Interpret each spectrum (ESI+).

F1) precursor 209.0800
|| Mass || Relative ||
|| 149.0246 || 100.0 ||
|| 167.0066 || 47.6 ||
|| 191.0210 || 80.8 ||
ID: Ion formula probably C11H13O4+. Much of the strong signal is not assigned to this ion. Observed at 15.6 min.

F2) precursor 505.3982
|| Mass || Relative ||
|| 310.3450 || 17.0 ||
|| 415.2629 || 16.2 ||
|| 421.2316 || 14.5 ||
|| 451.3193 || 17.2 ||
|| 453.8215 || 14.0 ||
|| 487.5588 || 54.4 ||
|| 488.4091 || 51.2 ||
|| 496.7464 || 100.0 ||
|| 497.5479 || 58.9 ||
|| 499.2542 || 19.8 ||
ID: Ion formula probably C30H53N2O4+. A better scan would help confirm this. Much of the strong signal is not assigned to this ion. Observed at 15.6 min.

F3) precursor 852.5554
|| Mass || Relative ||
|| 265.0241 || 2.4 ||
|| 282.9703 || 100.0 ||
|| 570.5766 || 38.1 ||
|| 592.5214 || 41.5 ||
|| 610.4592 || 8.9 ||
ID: Ion formula probably C43H83NO13P+. Another ion of the same compound would help confirm this. Observed at 15.7 min.
Assigned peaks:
- 610.4592 C35H65NO5P+

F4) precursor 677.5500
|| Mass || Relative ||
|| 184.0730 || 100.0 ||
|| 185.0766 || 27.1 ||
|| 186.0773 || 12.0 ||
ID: Reads as inorganic or metal-containing ion. A better scan would help confirm this. Observed at 15.8 min.

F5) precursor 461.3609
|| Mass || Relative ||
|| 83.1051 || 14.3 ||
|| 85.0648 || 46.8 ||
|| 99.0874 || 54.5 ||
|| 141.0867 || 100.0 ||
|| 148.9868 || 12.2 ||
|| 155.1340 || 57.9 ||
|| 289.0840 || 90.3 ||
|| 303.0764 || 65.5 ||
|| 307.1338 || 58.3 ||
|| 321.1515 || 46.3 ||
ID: Ion formula probably C29H49O4+. A better scan would help confirm this. Much of the strong signal is not assigned to this ion. Observed at 16.0 min.

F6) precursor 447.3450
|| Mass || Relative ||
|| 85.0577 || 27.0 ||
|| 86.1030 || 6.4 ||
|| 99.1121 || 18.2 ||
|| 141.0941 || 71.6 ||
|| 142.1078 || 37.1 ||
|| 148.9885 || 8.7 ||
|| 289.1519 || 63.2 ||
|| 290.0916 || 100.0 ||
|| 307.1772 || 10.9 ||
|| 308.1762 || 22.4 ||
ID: The ion is C28H47O4+. A better scan would help confirm this. Much of the strong signal is not assigned to this ion. Observed at 16.1 min.

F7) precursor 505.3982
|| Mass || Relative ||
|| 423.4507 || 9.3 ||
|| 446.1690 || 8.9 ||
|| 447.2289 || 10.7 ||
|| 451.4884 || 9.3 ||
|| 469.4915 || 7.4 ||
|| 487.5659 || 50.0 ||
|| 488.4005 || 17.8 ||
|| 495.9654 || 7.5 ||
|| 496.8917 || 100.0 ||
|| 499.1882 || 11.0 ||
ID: The ion is C30H53N2O4+. A better scan would help confirm this. Much of the strong signal is not assigned to this ion. Observed at 16.1 min.

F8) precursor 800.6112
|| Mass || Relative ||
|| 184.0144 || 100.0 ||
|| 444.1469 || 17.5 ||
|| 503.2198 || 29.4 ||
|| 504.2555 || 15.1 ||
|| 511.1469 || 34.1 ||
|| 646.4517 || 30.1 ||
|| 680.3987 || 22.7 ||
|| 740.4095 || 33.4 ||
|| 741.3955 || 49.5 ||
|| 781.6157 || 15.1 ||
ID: Ion formula probably C45H87NO8P+. A better scan would help confirm this. Observed at 16.1 min.

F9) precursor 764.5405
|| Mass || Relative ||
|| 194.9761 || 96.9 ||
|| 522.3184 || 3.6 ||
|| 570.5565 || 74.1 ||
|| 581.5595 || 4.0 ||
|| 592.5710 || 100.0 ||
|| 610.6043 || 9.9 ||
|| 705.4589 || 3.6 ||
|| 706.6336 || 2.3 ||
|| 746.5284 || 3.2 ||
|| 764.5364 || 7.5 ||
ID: Ion formula probably C40H79NO10P+. Observed at 16.2 min.

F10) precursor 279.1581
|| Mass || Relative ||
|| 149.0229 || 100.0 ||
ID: Ion C16H23O4+, likely [M+H]+ of C16H22O4; structure open. Observed at 16.2 min.
Candidates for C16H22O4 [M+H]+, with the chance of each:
- Dibutyl phthalate, CCCCOC(=O)c1ccccc1C(=O)OCCCC: 27%
- Diisobutyl phthalate, CC(C)COC(=O)c1ccccc1C(=O)OCC(C)C: 8%
- Octyl hydrogen phthalate, CCCCCCCCOC(=O)c1ccccc1C(=O)O: 7%
- something else: 58%
Assigned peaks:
- 149.0229 C8H5O3+

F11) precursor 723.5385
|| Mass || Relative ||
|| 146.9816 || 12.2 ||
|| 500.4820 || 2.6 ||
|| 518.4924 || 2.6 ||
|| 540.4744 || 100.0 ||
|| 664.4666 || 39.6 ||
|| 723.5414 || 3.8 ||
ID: Tentatively the lipid SM 34:2;O2 (C39H77N2O6P, [M+Na]+). Observed at 16.3 min.
Assigned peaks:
- 146.9816 C2H5NaO4P+
- 664.4666 C36H68NNaO6P+ loss of C3H9N
- 723.5414 C39H77N2NaO6P+ (precursor)

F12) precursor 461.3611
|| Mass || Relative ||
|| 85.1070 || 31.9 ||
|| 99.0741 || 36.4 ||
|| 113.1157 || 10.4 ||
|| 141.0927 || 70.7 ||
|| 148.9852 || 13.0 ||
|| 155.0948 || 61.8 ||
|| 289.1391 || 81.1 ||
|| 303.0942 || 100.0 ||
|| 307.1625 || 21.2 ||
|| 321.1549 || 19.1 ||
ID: Ion formula probably C29H49O4+. A better scan would help confirm this. Much of the strong signal is not assigned to this ion. Observed at 16.8 min.

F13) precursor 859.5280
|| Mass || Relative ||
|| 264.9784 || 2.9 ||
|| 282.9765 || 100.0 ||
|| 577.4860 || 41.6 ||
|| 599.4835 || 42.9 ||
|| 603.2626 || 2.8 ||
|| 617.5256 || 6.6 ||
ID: Ion formula probably C45H80O13P+. A better scan would help confirm this. Observed at 16.8 min.

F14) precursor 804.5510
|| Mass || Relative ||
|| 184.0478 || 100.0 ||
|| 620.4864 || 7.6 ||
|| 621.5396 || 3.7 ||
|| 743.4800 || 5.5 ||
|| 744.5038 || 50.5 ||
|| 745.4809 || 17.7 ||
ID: Ion formula probably C46H79NO8P+. A better scan would help confirm this. Observed at 16.9 min.

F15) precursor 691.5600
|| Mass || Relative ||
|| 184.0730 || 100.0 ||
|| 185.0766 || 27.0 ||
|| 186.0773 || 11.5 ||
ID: Reads as inorganic or metal-containing ion. A better scan would help confirm this. Observed at 17.0 min.

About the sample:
Sample origin: Homo sapiens
Mass spectrometer: LTQ Velos ETD
Study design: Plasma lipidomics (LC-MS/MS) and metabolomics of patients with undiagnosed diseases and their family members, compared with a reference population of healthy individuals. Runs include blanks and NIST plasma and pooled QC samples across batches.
Method: LC-MS/MS lipidomics, positive mode
Material: blood plasma
Clinical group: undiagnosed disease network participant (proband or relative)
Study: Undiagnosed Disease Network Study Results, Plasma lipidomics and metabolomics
